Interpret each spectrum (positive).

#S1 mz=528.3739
85.102 / 19 (C6H13+)
87.045 / 18 (C4H7O2+)
89.060 / 67 (C4H9O2+)
103.039 / 100 (C4H7O3+)
103.076 / 13 (C5H11O2+)
117.091 / 8 (C6H13O2+)
127.148 / 4
131.070 / 6 (C6H11O3+)
133.086 / 33 (C6H13O3+)
147.065 / 10 (C6H11O4+)
147.102 / 5 (C7H15O3+)
175.096 / 5 (C8H15O4+)
177.113 / 13 (C8H17O4+)
207.123 / 4 (C9H19O5+)
215.201 / 8 (C13H27O2+)
235.118 / 6 (C10H19O6+)
259.227 / 5 (C15H31O3+)
385.206 / 4
Annotation: Tentatively CCCCCCCCCOCCOCCOCCOCCOCCOCCOCCOCC(=O)O (C25H50O10, [M+NH4]+). Confidence 0.67. Elutes at 602 s.
Structure candidates for C25H50O10 [M+NH4]+, most likely first: CCCCCCCCCOCCOCCOCCOCCOCCOCCOCCOCC(=O)O (67%); not listed (33%)

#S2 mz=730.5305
81.070 / 2
87.045 / 8 (C4H7O2+)
87.081 / 3
89.060 / 4
97.065 / 30 (C6H9O+)
99.081 / 4
101.096 / 3
115.076 / 100 (C6H11O2+)
117.091 / 21 (C6H13O2+)
133.086 / 4 (C6H13O3+)
157.122 / 3
175.133 / 9 (C9H19O3+)
187.112 / 6 (C13H15O+)
188.115 / 2
233.175 / 3
341.211 / 5 (C22H29O3+)
342.214 / 5
343.218 / 4
Annotation: Ion C36H76NO13+, likely [M+NH4]+ of C36H72O13; structure open. A better scan would help confirm this. Confidence 0.72. Elutes at 602 s.

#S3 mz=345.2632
81.070 / 31 (C6H9+)
85.102 / 60 (C6H13+)
93.070 / 27 (C7H9+)
95.086 / 59 (C7H11+)
107.086 / 21 (C8H11+)
113.096 / 63 (C7H13O+)
121.101 / 53 (C9H13+)
139.112 / 51 (C9H15O+)
147.117 / 27 (C11H15+)
149.096 / 28 (C10H13O+)
165.127 / 34 (C11H17O+)
167.107 / 17 (C10H15O2+)
183.138 / 21 (C11H19O2+)
185.117 / 28 (C10H17O3+)
217.143 / 22 (C11H21O4+)
277.216 / 100 (C18H29O2+ (CH8O3 lost))
295.227 / 35 (C18H31O3+ (CH6O2 lost))
309.242 / 59 (C19H33O3+ (2 H2O lost))
Annotation: Tentatively the lipid FA 18:1;O3 methyl ester (C19H36O5, [M+H]+). Confidence 0.54. Elutes at 604 s.

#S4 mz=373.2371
81.071 / 14 (C6H9+)
85.102 / 10 (C6H13+)
90.977 / 9
93.070 / 13 (C7H9+)
95.086 / 17 (C7H11+)
107.086 / 9 (C8H11+)
121.101 / 22 (C9H13+)
139.112 / 14 (C9H15O+)
147.116 / 12 (C11H15+)
155.085 / 12 (C12H11+)
165.128 / 12 (C11H17O+)
183.139 / 9 (C11H19O2+)
203.128 / 14 (C10H19O4+)
211.148 / 21 (C16H19+)
253.195 / 77 (C19H25+)
277.216 / 60 (C18H29O2+ (C5H4O2 lost))
295.227 / 100
337.273 / 20
Annotation: Ion C23H33O4+, likely [M+H]+ of C23H32O4; structure open. Confidence 0.77. Elutes at 609 s.

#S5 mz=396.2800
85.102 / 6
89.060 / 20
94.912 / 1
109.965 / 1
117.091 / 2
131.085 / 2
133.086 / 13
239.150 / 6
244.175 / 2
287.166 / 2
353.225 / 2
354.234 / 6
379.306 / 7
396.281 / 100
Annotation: Mass differences fit C3H6 to 354.234. By mass alone: 133.086 C6H13O3+, 117.091 C6H13O2+, 89.060 C4H9O2+, 85.102 C6H13+. Elutes at 611 s.

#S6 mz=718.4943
83.086 / 4 (C6H11+)
85.102 / 32 (C6H13+)
87.045 / 30 (C4H7O2+)
89.060 / 79 (C4H9O2+)
101.060 / 10 (C5H9O2+)
103.039 / 100 (C4H7O3+)
103.076 / 8 (C5H11O2+)
117.091 / 12 (C6H13O2+)
131.070 / 13 (C6H11O3+)
133.086 / 33 (C6H13O3+)
147.066 / 5 (C6H11O4+)
163.098 / 4 (C7H15O4+)
175.132 / 4 (C9H19O3+)
177.112 / 14 (C8H17O4+)
184.073 / 5
207.122 / 5 (C9H19O5+)
235.119 / 6
577.511 / 5
Annotation: Likely CCCCCCCCCCOCCOCCOCCOCCOCCOCCOCCOCCOCCOCCOCCOCC(=O)O or a close isomer (C34H68O14, [M+NH4]+). Class: Carboxylic acids and derivatives. Confidence 0.70. Elutes at 616 s.
Structure candidates for C34H68O14 [M+NH4]+, most likely first: CCCCCCCCCCOCCOCCOCCOCCOCCOCCOCCOCCOCCOCCOCCOCC(=O)O (70%); not listed (30%)

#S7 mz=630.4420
85.102 / 22 (C6H13+)
87.045 / 14 (C4H7O2+)
89.060 / 51 (C4H9O2+)
103.039 / 100 (C4H7O3+)
103.076 / 9 (C5H11O2+)
117.091 / 9 (C6H13O2+)
131.070 / 6 (C6H11O3+)
133.086 / 20 (C6H13O3+)
147.065 / 10 (C6H11O4+)
147.101 / 3
163.096 / 3
177.112 / 6 (C8H17O4+)
191.091 / 3
207.123 / 3
229.216 / 8 (C14H29O2+)
235.118 / 5 (C10H19O6+)
273.242 / 5 (C16H33O3+)
630.445 / 4 (C30H64NO12+ (precursor))
Annotation: Tentatively CCCCCCCCCCOCCOCCOCCOCCOCCOCCOCCOCCOCCOCC(=O)O or a related isomer (C30H60O12, [M+NH4]+). Confidence 0.69. Elutes at 617 s.
Structure candidates for C30H60O12 [M+NH4]+, most likely first: CCCCCCCCCCOCCOCCOCCOCCOCCOCCOCCOCCOCCOCC(=O)O (69%); not listed (31%)

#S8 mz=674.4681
85.102 / 22 (C6H13+)
87.045 / 22 (C4H7O2+)
89.060 / 100 (C4H9O2+)
103.040 / 37 (C4H7O3+)
103.076 / 6 (C5H11O2+)
117.091 / 25 (C6H13O2+)
131.071 / 10 (C6H11O3+)
133.086 / 54 (C6H13O3+)
177.112 / 17 (C8H17O4+)
298.268 / 5
552.206 / 6
672.946 / 7
Annotation: Tentatively CCCCCCCCCCOCCOCCOCCOCCOCCOCCOCCOCCOCCOCCOCC(=O)O or a related isomer (C32H64O13, [M+NH4]+). Confidence 0.61. Elutes at 617 s.
Structure candidates for C32H64O13 [M+NH4]+, most likely first: CCCCCCCCCCOCCOCCOCCOCCOCCOCCOCCOCCOCCOCCOCC(=O)O (61%); not listed (39%)

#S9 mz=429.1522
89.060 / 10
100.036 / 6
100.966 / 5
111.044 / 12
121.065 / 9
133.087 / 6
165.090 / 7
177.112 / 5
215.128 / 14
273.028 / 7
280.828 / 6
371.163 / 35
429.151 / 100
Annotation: By mass alone: 133.087 C6H13O3+, 121.065 C8H9O+, 111.044 C6H7O2+, 89.060 C4H9O2+. Elutes at 618 s.

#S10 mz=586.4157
85.102 / 36 (C6H13+)
87.045 / 26 (C4H7O2+)
89.060 / 92 (C4H9O2+)
99.117 / 5 (C7H15+)
103.039 / 100 (C4H7O3+)
103.076 / 13 (C5H11O2+)
117.091 / 11 (C6H13O2+)
131.070 / 7 (C6H11O3+)
133.086 / 50 (C6H13O3+)
147.066 / 13 (C6H11O4+)
163.098 / 6
177.112 / 15 (C8H17O4+)
185.190 / 6 (C12H25O+)
217.911 / 5
229.216 / 5 (C14H29O2+)
235.119 / 7
372.163 / 6
560.502 / 7
Annotation: Tentatively CCCCCCCCCCOCCOCCOCCOCCOCCOCCOCCOCCOCC(=O)O or a related isomer (C28H56O11, [M+NH4]+). Confidence 0.59. Elutes at 619 s.
Structure candidates for C28H56O11 [M+NH4]+, most likely first: CCCCCCCCCCOCCOCCOCCOCCOCCOCCOCCOCCOCC(=O)O (59%); not listed (41%)

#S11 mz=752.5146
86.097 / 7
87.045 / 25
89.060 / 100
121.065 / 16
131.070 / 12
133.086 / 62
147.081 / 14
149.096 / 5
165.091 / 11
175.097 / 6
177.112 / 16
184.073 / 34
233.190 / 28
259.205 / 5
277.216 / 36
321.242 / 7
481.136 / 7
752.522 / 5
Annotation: Tentative formulas, best first: C38H74NO13+ (score 0.84, explains 91%). Assuming C38H74NO13+: peaks explained: 321.242 C20H33O3+, 277.216 C18H29O2+, 259.205 C18H27O+, 233.190 C16H25O+, 177.112 C8H17O4+, 175.097 C8H15O4+, 165.091 C10H13O2+, 149.096 C10H13O+, 147.081 C10H11O+, 133.086 C6H13O3+, 131.070 C6H11O3+, 121.065 C8H9O+, 89.060 C4H9O2+, 87.045 C4H7O2+. Elutes at 619 s.

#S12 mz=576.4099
87.045 / 14 (C4H7O2+)
89.060 / 100 (C4H9O2+)
121.065 / 31 (C8H9O+)
131.070 / 6 (C6H11O3+)
133.086 / 68 (C6H13O3+)
145.123 / 6 (C8H17O2+)
147.080 / 13 (C10H11O+)
165.091 / 23 (C10H13O2+)
177.113 / 15 (C8H17O4+)
209.117 / 8 (C12H17O3+)
221.138 / 4 (C10H21O5+)
233.190 / 32 (C16H25O+)
277.216 / 50 (C18H29O2+)
321.243 / 8
372.167 / 11
447.258 / 15 (C22H39O9+)
559.384 / 24 (C30H55O9+ (NH3 lost))
576.406 / 7 (C30H58NO9+ (precursor))
Annotation: Tentatively Anapoe-X-114, CC(C)(C)CC(C)(C)c1ccc(OCCOCCOCCOCCOCCOCCOCCOCCO)cc1 (C30H54O9, [M+NH4]+). Confidence 0.53. Elutes at 623 s.
Structure candidates for C30H54O9 [M+NH4]+, most likely first: Anapoe-X-114, CC(C)(C)CC(C)(C)c1ccc(OCCOCCOCCOCCOCCOCCOCCOCCO)cc1 (53%); CCCCCCCCc1ccc(OCCOCCOCCOCCOCCOCCOCCOCCO)cc1 (11%); not listed (36%)

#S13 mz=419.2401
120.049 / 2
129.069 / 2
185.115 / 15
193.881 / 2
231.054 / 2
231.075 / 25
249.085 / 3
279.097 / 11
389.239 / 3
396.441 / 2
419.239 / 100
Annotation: Tentative composition C22H36NaO6+. This ion alone may not settle the call. Elutes at 623 s.

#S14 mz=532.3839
87.045 / 17 (C4H7O2+)
89.060 / 100
90.064 / 5
93.070 / 6 (C7H9+)
103.039 / 7 (C4H7O3+)
121.065 / 35 (C8H9O+)
133.086 / 62
145.123 / 6 (C8H17O2+)
147.081 / 11 (C10H11O+)
165.091 / 21 (C10H13O2+)
177.113 / 17
209.118 / 11 (C12H17O3+)
221.139 / 4
233.190 / 32 (C16H25O+ (piece *CCOc1ccc(C(C)(C)CC(C)(C)C)cc1))
277.216 / 40 (C18H29O2+ (piece *CCOCCOc1ccc(C(C)(C)CC(C)(C)C)cc1))
321.242 / 9
403.233 / 22 (C20H35O8+ (piece *c1ccc(OCCOCCOCCOCCOCCOCCOCCO)cc1))
515.357 / 28 (C28H51O8+ (NH3 lost))
Annotation: [M+NH4]+ of C28H50O8, probably CC(C)(C)CC(C)(C)c1ccc(OCCOCCOCCOCCOCCOCCOCCO)cc1. Confidence 0.77. Elutes at 624 s.
Structure candidates for C28H50O8 [M+NH4]+, most likely first: CC(C)(C)CC(C)(C)c1ccc(OCCOCCOCCOCCOCCOCCOCCO)cc1 (77%); not listed (23%)

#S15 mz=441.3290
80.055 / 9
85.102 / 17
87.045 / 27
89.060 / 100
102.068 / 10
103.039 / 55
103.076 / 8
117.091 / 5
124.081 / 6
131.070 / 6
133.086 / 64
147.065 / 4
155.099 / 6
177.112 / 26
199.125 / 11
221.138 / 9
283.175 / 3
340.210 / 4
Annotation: By mass alone: 133.086 C6H13O3+, 131.070 C6H11O3+, 117.091 C6H13O2+, 103.076 C5H11O2+, 103.039 C4H7O3+, 89.060 C4H9O2+, 87.045 C4H7O2+, 85.102 C6H13+. Elutes at 628 s.

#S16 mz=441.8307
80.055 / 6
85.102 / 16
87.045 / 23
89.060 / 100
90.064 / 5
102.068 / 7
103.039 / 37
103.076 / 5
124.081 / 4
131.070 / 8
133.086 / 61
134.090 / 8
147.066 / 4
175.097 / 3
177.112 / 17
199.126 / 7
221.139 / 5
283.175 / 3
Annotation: By mass alone: 133.086 C6H13O3+, 131.070 C6H11O3+, 103.076 C5H11O2+, 103.039 C4H7O3+, 89.060 C4H9O2+, 87.045 C4H7O2+, 85.102 C6H13+. Elutes at 628 s.

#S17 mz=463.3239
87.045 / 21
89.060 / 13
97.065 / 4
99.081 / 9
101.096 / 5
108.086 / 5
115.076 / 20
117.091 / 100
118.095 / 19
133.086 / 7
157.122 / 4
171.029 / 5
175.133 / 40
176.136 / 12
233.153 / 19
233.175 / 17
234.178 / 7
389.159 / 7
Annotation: Tentative formulas, best first: C28H47O3S+ (score 0.54, explains 55%). Assuming C28H47O3S+: fragment formulas: 233.153 C15H21O2+, 175.133 C9H19O3+, 157.122 C9H17O2+, 117.091 C6H13O2+, 115.076 C6H11O2+, 101.096 C6H13O+, 99.081 C6H11O+, 97.065 C6H9O+, 87.045 C4H7O2+. Elutes at 629 s.

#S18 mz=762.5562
83.086 / 2
85.102 / 18 (C6H13+)
87.045 / 13 (C4H7O2+)
89.060 / 100 (C4H9O2+)
97.102 / 4
99.117 / 2
107.071 / 2
117.091 / 11 (C6H13O2+)
131.070 / 4
133.086 / 51 (C6H13O3+)
161.117 / 2
175.096 / 2
177.112 / 15 (C8H17O4+)
221.138 / 3
243.232 / 5 (C15H31O2+)
287.258 / 3
745.530 / 2
762.556 / 2 (C37H80NO14+ (precursor))
Annotation: Tentative composition C37H80NO14+. Class: Organooxygen compounds. Confidence 0.60. Elutes at 630 s.
Structure candidates for C37H76O14 [M+NH4]+, most likely first: CCCCCCCCCCOCC(C)OCCOCCOCCOCCOCCOCCOCCOCCOCCOCCOCCOCCO (in silico) (12%); CCCCCCCCCCCOCCOCCOCCOCCOCCOCCOCCOCCOCCOCCOCCOCCOCCO (3%); not listed (85%)

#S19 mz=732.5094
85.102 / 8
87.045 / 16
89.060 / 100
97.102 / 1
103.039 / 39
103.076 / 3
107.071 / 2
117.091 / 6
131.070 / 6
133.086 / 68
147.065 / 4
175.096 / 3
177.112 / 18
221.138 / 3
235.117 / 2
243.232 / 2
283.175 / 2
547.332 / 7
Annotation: By mass alone: 133.086 C6H13O3+, 131.070 C6H11O3+, 117.091 C6H13O2+, 103.039 C4H7O3+, 89.060 C4H9O2+, 87.045 C4H7O2+, 85.102 C6H13+. Tentative formulas, best first: C35H74NO14+ (score 0.38, explains 98%). Elutes at 630 s.

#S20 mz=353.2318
80.948 / 4
90.977 / 4
101.024 / 2
111.044 / 3
153.055 / 6 (C8H9O3+)
158.964 / 2
181.049 / 5 (C9H9O4+)
181.122 / 2
191.106 / 4 (C12H15O2+)
209.117 / 87 (C12H17O3+)
219.101 / 2
237.112 / 100 (C13H17O4+)
255.122 / 9 (C13H19O5+ (C7H14 lost))
265.180 / 2
293.175 / 17 (C17H25O4+ (C3H8O lost))
297.170 / 8 (C16H25O5+ (C4H8 lost))
311.185 / 3
353.229 / 5 (C20H33O5+ (precursor))
Annotation: Ion C20H33O5+, likely [M+H]+ of C20H32O5; structure open. Confidence 0.83. Elutes at 630 s.

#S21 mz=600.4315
85.102 / 17 (C6H13+)
87.045 / 16 (C4H7O2+)
89.060 / 100 (C4H9O2+)
97.102 / 3
103.039 / 81 (C4H7O3+)
103.076 / 10 (C5H11O2+)
117.091 / 6 (C6H13O2+)
131.070 / 6 (C6H11O3+)
133.086 / 63 (C6H13O3+)
147.065 / 8 (C6H11O4+)
147.102 / 3
175.096 / 3
177.112 / 18 (C8H17O4+)
221.138 / 4
235.117 / 4
243.232 / 7 (C15H31O2+)
287.258 / 4
415.254 / 14 (C18H39O10+)
Annotation: Ion C29H62NO11+, likely [M+NH4]+ of C29H58O11; structure open. Confidence 0.77. Elutes at 632 s.

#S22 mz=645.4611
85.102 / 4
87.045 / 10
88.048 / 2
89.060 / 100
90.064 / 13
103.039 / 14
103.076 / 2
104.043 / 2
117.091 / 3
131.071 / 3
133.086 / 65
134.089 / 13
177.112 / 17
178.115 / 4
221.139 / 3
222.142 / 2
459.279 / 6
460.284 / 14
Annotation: Ion C31H66NO12+, likely [M+NH4]+ of C31H62O12; structure open. The selected precursor is its M+1 isotope peak. Confidence 0.73. Elutes at 633 s.

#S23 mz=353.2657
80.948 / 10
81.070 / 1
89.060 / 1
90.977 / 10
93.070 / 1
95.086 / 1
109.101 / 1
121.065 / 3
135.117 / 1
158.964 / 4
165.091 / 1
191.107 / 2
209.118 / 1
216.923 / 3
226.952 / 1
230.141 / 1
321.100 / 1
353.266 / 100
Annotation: By mass alone: 135.117 C10H15+, 121.065 C8H9O+, 109.101 C8H13+, 95.086 C7H11+, 93.070 C7H9+, 89.060 C4H9O2+, 81.070 C6H9+. Elutes at 640 s.

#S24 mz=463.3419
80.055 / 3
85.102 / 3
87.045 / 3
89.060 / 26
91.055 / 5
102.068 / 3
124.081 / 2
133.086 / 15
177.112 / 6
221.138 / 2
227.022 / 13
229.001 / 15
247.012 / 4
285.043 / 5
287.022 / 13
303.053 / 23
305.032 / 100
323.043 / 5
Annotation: By mass alone: 133.086 C6H13O3+, 91.055 C7H7+, 89.060 C4H9O2+. Elutes at 642 s.

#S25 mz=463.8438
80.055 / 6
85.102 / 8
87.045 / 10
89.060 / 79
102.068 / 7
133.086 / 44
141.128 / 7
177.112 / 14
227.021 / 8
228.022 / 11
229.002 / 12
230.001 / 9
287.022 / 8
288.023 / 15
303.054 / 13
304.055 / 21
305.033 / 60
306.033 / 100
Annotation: By mass alone: 141.128 C9H17O+, 133.086 C6H13O3+, 89.060 C4H9O2+, 87.045 C4H7O2+, 85.102 C6H13+. Elutes at 643 s.

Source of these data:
Mass spectrometer: Q Exactive
Study design: Dissolved organic matter was collected from seawater at reef and nearshore sites around Aruba to profile its chemistry by untargeted mass spectrometry. Reef and nearshore site types are compared, with extraction and analysis blanks included.
Method: C18 reverse phase, Q Exactive
Run type: blank
Project: DOM samples from Aruba 2019
